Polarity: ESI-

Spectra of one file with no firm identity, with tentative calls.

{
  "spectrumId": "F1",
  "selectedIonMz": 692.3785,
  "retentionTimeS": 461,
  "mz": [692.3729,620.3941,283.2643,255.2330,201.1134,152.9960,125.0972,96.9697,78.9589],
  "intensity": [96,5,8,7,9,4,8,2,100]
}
Candidate ion formulas, none certain: C33H59NO12P- (score 0.75, explains 100%). Top candidate: [M-H]- of C33H60NO12P. Under C33H59NO12P-: main product ions: 620.3941 C31H59NO9P-, 283.2643 C18H35O2-, 255.2330 C16H31O2-, 201.1134 C10H17O4-, 152.9960 C3H6O5P-, 125.0972 C8H13O-, 78.9589 O3P-.

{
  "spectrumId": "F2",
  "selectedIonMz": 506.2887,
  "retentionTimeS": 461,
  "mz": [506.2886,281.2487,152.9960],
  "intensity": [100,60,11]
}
Ion C24H45NO8P-, likely [M-H]- of C24H46NO8P; structure open. Likely class: Glycerophospholipids.
Peak assignments: 152.9960: C3H6O5P- | 281.2487: C18H33O2- | 506.2886: precursor
Possible structures for C24H46NO8P [M-H]- (probability): CCCCCCCCC=CCCCCCCCC(=O)OCC(O)COP(=O)(O)OCCNC=O (in silico) 0.13 | CCCCCCCCC=CCCCCCCCC(=O)OCC(C)OP(=O)(O)OCC(N)C(=O)O 0.06 | not listed 0.81

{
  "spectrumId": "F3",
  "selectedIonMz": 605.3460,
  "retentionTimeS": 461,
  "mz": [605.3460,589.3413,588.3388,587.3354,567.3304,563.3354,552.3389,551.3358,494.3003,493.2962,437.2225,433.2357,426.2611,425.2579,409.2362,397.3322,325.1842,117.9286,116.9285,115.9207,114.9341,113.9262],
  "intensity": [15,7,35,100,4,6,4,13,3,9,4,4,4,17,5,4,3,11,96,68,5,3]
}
Ion formula C30H54O10P-; adduct and structure open. A better scan would help confirm this.
